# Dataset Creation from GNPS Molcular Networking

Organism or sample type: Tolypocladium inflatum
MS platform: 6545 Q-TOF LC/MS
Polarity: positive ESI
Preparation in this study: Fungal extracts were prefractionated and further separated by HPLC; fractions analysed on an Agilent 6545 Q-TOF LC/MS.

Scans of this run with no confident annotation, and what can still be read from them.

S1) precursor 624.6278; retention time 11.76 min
67.0147 (13), 68.0581 (10), 69.0699 (13) [C5H9+], 70.0639 (4), 71.0858 (11) [C5H11+], 88.0745 (8), 95.0833 (5), 102.0932 (4), 103.0937 (9), 105.0707 (16) [C8H9+], 311.2945 (91) [C20H39O2+], 312.2956 (68), 313.2962 (5), 340.3566 (100) [C22H46NO+], 341.3592 (40), 342.3580 (9), 358.3642 (11), 387.0661 (8), 624.6266 (30) [C40H82NO3+ (precursor)]
Ion formula C40H82NO3+; adduct and structure open. A better scan would help confirm this. (p = 0.97).
Possible structures for C40H81NO3 [M+H]+ (probability): 2-[2-hydroxyethyl(octadecyl)amino]ethyl octadecanoate, CCCCCCCCCCCCCCCCCCN(CCO)CCOC(=O)CCCCCCCCCCCCCCCCC: 0.21 | other: 0.79

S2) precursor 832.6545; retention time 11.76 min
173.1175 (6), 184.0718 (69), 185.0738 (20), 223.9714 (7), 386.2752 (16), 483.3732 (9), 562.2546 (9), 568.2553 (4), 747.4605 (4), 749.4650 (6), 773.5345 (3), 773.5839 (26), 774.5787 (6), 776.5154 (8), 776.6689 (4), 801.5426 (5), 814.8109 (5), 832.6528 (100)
Ion formula probably C50H91NO6P+. A better scan would help confirm this.

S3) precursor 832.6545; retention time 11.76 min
60.0811 (7) [C3H10N+], 67.0547 (11) [C5H7+], 85.1001 (11) [C6H13+], 86.0966 (34) [C5H12N+], 89.0584 (7), 125.0007 (10), 146.9820 (38), 156.0926 (4), 184.0733 (100) [C5H15NO4P+], 197.0747 (5), 197.0926 (8) [C7H18O4P+], 773.5755 (17), 774.5878 (14) [C47H83O6P+•], 775.5859 (4)
Ion formula probably C50H91NO6P+. A better scan would help confirm this. (p = 0.73)

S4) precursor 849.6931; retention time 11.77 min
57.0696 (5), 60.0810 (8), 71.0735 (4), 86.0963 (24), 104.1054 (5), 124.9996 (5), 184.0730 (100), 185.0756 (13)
Small ions: 86.0963 C5H12N+, 60.0810 C3H10N+, 57.0696 C4H9+.

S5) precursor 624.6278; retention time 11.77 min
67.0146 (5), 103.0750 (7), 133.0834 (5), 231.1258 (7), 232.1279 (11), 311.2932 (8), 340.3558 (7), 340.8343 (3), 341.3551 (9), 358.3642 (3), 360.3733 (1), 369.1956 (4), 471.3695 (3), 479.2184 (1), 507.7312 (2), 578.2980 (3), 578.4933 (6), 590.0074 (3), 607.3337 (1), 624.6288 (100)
Ion formula C40H82NO3+; adduct and structure open. A better scan would help confirm this.

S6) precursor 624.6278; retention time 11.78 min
55.0538 (10) [C4H7+], 57.0709 (23), 58.0722 (7), 60.0443 (7) [C2H6NO+], 71.0854 (11) [C5H11+], 81.0715 (4), 95.0847 (8) [C7H11+], 102.0894 (10), 105.0706 (4) [C8H9+], 123.1148 (6), 311.2913 (45), 312.3010 (9), 340.3094 (6), 340.3564 (100) [C22H46NO+], 341.3038 (6) [C21H41O3+], 341.3583 (14), 358.3683 (5) [C22H48NO2+], 624.6281 (21) [C40H82NO3+ (precursor)]
[M+H]+ of C40H81NO3; a weak lead is 2-[2-hydroxyethyl(octadecyl)amino]ethyl octadecanoate, CCCCCCCCCCCCCCCCCCN(CCO)CCOC(=O)CCCCCCCCCCCCCCCCC or something close to it. (p = 0.52).
Possible structures for C40H81NO3 [M+H]+ (probability): 2-[2-hydroxyethyl(octadecyl)amino]ethyl octadecanoate, CCCCCCCCCCCCCCCCCCN(CCO)CCOC(=O)CCCCCCCCCCCCCCCCC: 0.39 | other: 0.61

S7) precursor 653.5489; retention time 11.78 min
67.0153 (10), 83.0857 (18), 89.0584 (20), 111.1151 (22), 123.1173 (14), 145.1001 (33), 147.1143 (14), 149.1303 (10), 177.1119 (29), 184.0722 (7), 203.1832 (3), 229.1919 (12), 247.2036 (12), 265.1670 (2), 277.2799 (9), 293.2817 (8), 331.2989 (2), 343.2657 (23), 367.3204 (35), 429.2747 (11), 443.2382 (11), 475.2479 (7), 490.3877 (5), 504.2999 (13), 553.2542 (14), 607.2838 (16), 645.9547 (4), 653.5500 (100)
Ion formula probably C43H73O4+. A better scan would help confirm this.

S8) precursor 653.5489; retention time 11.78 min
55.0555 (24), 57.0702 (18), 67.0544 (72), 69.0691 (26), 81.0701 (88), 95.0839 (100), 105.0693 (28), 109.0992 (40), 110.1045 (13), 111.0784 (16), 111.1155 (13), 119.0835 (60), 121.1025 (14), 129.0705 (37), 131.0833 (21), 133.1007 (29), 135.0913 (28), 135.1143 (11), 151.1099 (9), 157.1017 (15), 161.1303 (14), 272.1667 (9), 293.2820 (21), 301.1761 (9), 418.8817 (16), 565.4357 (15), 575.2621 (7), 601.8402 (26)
Ion formula probably C43H73O4+. A better scan would help confirm this.
